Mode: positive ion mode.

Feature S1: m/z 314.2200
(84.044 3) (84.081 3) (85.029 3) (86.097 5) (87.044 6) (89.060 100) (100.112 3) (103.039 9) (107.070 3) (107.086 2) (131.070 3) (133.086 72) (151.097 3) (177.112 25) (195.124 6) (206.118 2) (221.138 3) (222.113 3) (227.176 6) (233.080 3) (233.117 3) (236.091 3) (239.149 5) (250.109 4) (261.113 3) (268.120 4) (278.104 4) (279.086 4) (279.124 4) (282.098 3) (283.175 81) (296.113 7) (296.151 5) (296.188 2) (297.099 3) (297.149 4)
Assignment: By mass alone: 103.039 C4H7O3+, 89.060 C4H9O2+, 87.044 C4H7O2+, 86.097 C5H12N+. It comes off at 2.9 min.

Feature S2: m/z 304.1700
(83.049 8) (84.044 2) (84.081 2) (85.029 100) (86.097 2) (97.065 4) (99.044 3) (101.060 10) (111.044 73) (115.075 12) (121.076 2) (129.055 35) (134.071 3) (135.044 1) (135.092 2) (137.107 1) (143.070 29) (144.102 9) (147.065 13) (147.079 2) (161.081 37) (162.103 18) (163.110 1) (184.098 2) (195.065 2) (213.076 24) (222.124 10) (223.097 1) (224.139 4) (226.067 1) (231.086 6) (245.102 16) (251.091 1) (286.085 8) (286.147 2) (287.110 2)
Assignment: By mass alone: 144.102 C7H14NO2+, 143.070 C7H11O3+, 129.055 C6H9O3+, 115.075 C6H11O2+, 111.044 C6H7O2+, 101.060 C5H9O2+, 85.029 C4H5O2+, 83.049 C5H7O+. It comes off at 2.9 min.

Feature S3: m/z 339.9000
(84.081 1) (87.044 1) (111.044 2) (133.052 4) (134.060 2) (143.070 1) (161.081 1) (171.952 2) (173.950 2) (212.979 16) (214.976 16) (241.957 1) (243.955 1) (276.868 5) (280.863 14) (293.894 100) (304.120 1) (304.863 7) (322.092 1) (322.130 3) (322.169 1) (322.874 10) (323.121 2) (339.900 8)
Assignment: Likely inorganic or metal-containing ion. It comes off at 3.0 min.

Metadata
Source given for the study: environmental samples
Instrument: Q Exactive
Sample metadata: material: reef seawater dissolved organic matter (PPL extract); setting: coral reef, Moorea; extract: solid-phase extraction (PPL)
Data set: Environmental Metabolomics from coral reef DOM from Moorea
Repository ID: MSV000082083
